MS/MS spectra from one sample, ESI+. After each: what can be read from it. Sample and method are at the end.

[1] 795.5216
SHORT [0-5%]:
101.0642	110.1106	117.0972	145.9999	159.1397	177.1183	189.1489	233.1614	235.1573	237.1020 [C15H13N2O+]	311.2035	325.2018 [C18H29O5+]	334.2365 [C20H32NO3+]	361.2692	618.5953	666.4896	709.4206	737.4227	792.5404
MEDIUM [5-30%]:
133.0882	145.1230 [C8H17O2+]	146.9838 [C4H4O4P+]	147.1070	161.1244	185.0745	785.4771	795.5161
TALL [30-100%]:
184.0738 [C5H15NO4P+]
Identity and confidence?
Best ion formula, uncertain: C43H76N2O9P+. (p = 0.54). Retention 9.1 min.

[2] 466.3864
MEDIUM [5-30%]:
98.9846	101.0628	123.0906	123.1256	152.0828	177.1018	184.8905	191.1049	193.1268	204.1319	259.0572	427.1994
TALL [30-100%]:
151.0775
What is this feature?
Best ion formula, uncertain: C28H52NO4+. Much of the strong signal is not assigned to this ion. Retention 8.0 min.

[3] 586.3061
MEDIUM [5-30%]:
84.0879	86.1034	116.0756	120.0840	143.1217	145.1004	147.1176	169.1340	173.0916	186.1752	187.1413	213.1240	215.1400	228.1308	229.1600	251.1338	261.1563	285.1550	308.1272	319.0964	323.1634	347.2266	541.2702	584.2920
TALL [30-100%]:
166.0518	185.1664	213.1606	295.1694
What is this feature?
Small ions: 173.0916 C7H13N2O3+, 169.1340 C9H17N2O+, 147.1176 C11H15+. Retention 3.9 min.

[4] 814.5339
MEDIUM [5-30%]:
103.0812	133.0925	145.9997 [C4H5NO3P+]	146.9843 [C4H4O4P+]	159.1371	164.0102 [C4H7NO4P+]	175.1267	177.1214	205.1435 [C10H21O4+]	250.1566 [C11H25NO3P+]	253.1448 [C14H21O4+]	277.1413	296.6860	367.2717	629.4902 [C36H70O6P+]	652.5456	673.5191 [C45H69O4+]	674.5054	744.5038	745.4817 [C43H70O8P+ loss of C4H7N]	752.5286	753.4685	771.5065	772.4935 [C44H71NO8P+ loss of C3H6]	812.5219	812.6035	814.5273
TALL [30-100%]:
184.0754 [C12H10NO+]
Identity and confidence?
Best ion formula, uncertain: C47H77NO8P+. Class: Glycerophospholipids. (p = 0.58). Retention 10.0 min.

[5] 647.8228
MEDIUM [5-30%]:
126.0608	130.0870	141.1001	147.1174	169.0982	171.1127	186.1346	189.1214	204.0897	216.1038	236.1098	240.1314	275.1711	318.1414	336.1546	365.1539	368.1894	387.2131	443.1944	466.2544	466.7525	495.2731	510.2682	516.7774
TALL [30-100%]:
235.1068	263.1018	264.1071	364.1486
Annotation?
Small ions: 147.1174 C11H15+, 130.0870 C6H12NO2+. Retention 3.4 min.

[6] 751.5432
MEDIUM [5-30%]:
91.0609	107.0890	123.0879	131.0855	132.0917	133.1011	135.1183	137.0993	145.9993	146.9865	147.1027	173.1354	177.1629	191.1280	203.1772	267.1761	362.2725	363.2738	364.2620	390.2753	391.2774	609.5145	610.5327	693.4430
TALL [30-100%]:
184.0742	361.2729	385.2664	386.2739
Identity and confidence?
The ion is C43H77NO7P+. The selected precursor is its M+1 isotope peak. (p = 0.90). Retention 8.8 min.

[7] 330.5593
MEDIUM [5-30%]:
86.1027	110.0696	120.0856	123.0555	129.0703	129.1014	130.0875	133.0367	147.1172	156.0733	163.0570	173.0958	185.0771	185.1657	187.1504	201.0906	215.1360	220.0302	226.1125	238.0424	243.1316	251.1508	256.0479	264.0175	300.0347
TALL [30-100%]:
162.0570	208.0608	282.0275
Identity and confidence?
Small ions: 129.0703 C10H9+. Retention 2.8 min.

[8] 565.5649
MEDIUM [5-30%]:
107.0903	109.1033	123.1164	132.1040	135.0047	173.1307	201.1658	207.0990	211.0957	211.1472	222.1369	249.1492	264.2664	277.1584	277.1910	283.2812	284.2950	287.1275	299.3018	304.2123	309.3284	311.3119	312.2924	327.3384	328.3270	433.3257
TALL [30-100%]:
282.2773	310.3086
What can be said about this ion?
The ion is C36H73N2O2+. A better scan would help confirm this. Retention 9.9 min.

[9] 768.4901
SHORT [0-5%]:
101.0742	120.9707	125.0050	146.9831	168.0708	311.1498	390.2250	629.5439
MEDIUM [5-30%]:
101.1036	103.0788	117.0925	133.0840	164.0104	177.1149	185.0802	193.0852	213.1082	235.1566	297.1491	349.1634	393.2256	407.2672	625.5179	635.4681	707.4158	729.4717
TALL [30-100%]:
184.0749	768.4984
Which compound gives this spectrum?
Best ion formula, uncertain: C45H71NO7P+. Retention 10.0 min.

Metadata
Sample origin: Mus musculus
Instrument: maXis 4G
Study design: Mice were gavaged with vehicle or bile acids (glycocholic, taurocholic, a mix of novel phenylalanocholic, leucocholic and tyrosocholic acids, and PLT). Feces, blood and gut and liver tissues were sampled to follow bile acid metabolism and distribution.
Treatment: taurocholic acid gavage
Extract: methanol-water (7:3)
Material: feces
Project: Bile acids gavage experiment
